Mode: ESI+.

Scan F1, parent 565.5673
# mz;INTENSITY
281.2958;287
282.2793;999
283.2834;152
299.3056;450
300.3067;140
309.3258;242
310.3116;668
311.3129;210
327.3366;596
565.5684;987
Likely N-[2-(hexadecanoylamino)ethyl]octadecanamide, CCCCCCCCCCCCCCCCCC(=O)NCCNC(=O)CCCCCCCCCCCCCCC or a close isomer (C36H72N2O2, [M+H]+). Confidence 0.72. Eluted at 9.4 min.
Structure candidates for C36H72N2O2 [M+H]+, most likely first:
  N-[2-(hexadecanoylamino)ethyl]octadecanamide, CCCCCCCCCCCCCCCCCC(=O)NCCNC(=O)CCCCCCCCCCCCCCC: 0.72
  not listed: 0.28
Peaks:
  m/z 565.5684 C36H73N2O2+ (precursor)
  m/z 327.3366 C20H43N2O+
  m/z 310.3116 C20H40NO+
  m/z 309.3258 C20H41N2+
  m/z 299.3056 C18H39N2O+
  m/z 282.2793 C18H36NO+
  m/z 281.2958 C18H37N2+

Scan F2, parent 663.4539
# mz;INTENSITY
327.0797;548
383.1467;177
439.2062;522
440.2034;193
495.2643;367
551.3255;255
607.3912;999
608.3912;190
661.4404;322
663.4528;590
C42H64O4P+; most likely C42H63O4P as [M+H]+. No structure assigned. Eluted at 9.6 min.

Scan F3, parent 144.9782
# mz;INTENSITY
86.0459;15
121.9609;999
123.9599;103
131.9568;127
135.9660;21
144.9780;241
Likely inorganic or metal-containing ion. Confidence 0.80. Eluted at 9.6 min.

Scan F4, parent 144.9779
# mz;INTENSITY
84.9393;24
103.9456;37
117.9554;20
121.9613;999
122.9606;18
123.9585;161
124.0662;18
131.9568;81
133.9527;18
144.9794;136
Likely inorganic or metal-containing ion. Confidence 0.80. Eluted at 9.7 min.

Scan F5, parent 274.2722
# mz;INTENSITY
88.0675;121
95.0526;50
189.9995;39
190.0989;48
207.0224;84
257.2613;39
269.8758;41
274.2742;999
Ion formula probably C16H36NO2+. A better scan would help confirm this. Eluted at 9.7 min.

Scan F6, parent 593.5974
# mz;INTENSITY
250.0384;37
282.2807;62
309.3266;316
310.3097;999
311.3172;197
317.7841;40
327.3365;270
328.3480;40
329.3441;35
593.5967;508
Likely CCCCCCCCCCCCCCCCCC(=O)NCCNC(=O)CCCCCCCCCCCCCCCCC or a close isomer (C38H76N2O2, [M+H]+). Class: Fatty Acyls. Confidence 0.73. Eluted at 9.7 min.
Structure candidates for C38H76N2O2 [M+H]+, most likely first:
  CCCCCCCCCCCCCCCCCC(=O)NCCNC(=O)CCCCCCCCCCCCCCCCC: 0.73
  not listed: 0.27
Peaks:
  m/z 593.5967 C38H77N2O2+ (precursor)
  m/z 327.3365 C20H43N2O+
  m/z 310.3097 C20H40NO+
  m/z 309.3266 C20H41N2+

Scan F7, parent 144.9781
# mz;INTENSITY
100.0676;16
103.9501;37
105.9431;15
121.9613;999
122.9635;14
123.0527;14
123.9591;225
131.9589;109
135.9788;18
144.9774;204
Likely inorganic or metal-containing ion. Confidence 0.80. Eluted at 9.7 min.

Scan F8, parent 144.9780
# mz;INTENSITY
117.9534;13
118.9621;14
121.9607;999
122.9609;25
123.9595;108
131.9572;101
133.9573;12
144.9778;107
Likely inorganic or metal-containing ion. A better scan would help confirm this. Confidence 0.75. Eluted at 9.7 min.

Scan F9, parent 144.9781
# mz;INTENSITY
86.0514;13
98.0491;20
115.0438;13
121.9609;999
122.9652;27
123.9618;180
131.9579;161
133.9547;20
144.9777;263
Likely inorganic or metal-containing ion. A better scan would help confirm this. Confidence 0.77. Eluted at 9.7 min.

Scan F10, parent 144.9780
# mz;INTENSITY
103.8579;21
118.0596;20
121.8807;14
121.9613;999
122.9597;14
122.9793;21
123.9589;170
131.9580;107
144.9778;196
Likely inorganic or metal-containing ion. A better scan would help confirm this. Confidence 0.74. Eluted at 9.7 min.

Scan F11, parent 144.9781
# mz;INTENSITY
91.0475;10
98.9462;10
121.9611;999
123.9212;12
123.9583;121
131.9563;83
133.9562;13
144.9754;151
Likely inorganic or metal-containing ion. A better scan would help confirm this. Confidence 0.75. Eluted at 9.8 min.

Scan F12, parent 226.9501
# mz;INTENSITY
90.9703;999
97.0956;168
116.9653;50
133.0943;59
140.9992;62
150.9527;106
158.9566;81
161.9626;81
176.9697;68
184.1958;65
Likely inorganic or metal-containing ion. Confidence 0.80. Eluted at 9.9 min.

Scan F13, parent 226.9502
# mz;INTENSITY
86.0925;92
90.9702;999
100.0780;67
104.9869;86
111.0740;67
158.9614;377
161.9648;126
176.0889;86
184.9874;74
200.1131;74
Ion formula probably C5H7O4S3+. A better scan would help confirm this. Some main peaks are unassigned, so the spectrum may be mixed. Eluted at 9.9 min.

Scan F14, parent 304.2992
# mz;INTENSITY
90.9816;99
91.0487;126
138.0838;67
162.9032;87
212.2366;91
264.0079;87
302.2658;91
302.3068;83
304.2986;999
Ion formula probably C21H38N+. Eluted at 9.9 min.

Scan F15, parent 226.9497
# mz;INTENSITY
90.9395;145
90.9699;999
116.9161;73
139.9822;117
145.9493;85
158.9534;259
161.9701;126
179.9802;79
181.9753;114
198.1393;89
Ion formula probably C5H7O4S3+. A better scan would help confirm this. Some main peaks are unassigned, so the spectrum may be mixed. Eluted at 9.9 min.

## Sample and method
Study organism: Homo sapiens
Mass spectrometer: maXis
Setting: aerobic
Strain: Neisseria mucosa C102
Medium: tryptic soy broth
Extract: SPE, 100% methanol elution
Material: culture supernatant
Method: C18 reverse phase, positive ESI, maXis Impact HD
Project: HMP cultures full set
